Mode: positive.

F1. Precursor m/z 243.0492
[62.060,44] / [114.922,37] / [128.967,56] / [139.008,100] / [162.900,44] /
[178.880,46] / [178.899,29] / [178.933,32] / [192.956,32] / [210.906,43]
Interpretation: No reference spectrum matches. No confident formula. It comes off at 5.4 min.

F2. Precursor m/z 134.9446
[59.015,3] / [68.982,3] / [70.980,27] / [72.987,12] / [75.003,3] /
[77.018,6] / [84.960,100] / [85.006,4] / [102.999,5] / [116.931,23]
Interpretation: Reads as inorganic or metal-containing ion. It comes off at 5.4 min.

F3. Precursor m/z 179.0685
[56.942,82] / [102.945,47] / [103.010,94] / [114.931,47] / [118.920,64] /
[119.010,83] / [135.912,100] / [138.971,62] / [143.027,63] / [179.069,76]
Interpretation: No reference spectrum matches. No confident formula. It comes off at 5.5 min.

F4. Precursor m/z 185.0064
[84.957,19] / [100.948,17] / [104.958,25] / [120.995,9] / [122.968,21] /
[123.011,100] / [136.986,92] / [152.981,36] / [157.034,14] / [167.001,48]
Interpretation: Reads as inorganic or metal-containing ion. A better scan would help confirm this. It comes off at 5.5 min.

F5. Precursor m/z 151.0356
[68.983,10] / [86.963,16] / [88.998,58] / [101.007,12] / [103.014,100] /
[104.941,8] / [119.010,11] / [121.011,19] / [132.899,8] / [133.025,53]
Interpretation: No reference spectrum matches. No confident formula. Neutral losses: H2O to 133.025, CH4O to 119.010. It comes off at 5.5 min.

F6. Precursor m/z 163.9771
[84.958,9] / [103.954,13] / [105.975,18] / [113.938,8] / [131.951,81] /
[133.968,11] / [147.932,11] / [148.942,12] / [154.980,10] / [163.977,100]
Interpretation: Reads as inorganic or metal-containing ion. It comes off at 5.5 min.

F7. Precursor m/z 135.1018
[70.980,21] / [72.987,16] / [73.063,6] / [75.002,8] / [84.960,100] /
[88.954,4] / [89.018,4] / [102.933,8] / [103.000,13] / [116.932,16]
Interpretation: Tentative composition C6H15O3+. Much of the strong signal is not assigned to this ion. It comes off at 5.6 min.

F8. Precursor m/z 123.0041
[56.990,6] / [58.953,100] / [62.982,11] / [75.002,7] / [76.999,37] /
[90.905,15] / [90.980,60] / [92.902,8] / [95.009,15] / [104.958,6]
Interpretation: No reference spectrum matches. No confident formula. Neutral losses: CO to 95.009, CH2O2 to 76.999, C2H4O2 to 62.982. It comes off at 5.6 min.

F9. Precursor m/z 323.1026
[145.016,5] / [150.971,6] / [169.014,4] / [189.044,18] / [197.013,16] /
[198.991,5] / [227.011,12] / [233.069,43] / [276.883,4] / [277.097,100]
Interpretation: Reads as metal adduct ion. It comes off at 5.6 min.

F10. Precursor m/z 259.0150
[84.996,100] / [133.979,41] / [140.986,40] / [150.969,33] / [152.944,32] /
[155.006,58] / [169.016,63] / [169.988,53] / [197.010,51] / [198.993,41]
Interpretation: Tentative composition C8H9ClN4O2P+. It comes off at 5.6 min.

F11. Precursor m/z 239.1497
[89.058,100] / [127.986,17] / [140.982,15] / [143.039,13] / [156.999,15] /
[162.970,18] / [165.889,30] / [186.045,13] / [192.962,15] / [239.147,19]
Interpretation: Tentative composition C10H23O6+. Much of the strong signal is not assigned to this ion. It comes off at 5.6 min.

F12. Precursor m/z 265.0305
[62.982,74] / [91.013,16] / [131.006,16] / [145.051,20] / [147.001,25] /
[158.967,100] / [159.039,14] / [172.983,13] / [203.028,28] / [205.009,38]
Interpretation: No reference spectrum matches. No confident formula. Neutral losses: C2H4O2 to 205.009. It comes off at 5.6 min.

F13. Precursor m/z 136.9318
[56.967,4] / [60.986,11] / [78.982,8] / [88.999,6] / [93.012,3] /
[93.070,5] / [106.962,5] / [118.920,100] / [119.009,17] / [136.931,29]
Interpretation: Reads as inorganic or metal-containing ion. It comes off at 5.7 min.

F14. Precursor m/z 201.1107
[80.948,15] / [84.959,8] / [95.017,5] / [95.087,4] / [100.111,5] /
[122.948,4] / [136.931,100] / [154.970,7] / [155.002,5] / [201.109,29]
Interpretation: Reads as inorganic or metal-containing ion. It comes off at 5.7 min.

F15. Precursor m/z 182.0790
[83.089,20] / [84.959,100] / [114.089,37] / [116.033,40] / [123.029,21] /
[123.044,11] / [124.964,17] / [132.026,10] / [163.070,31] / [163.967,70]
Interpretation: The ion is C7H13NNaO3+. Another ion of the same compound would help confirm this. Much of the strong signal is not assigned to this ion. It comes off at 5.7 min.

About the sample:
Organism: Mus musculus
Acquired on: 6545 Q-TOF LC/MS
Latitude and longitude as deposited: 40.00 N, 83.02 W
Material: bronchoalveolar lavage fluid
Treatment: sham
Extract: chloroform-methanol-water (1:3:1)
Health: ARDS (acute respiratory distress syndrome)
Study: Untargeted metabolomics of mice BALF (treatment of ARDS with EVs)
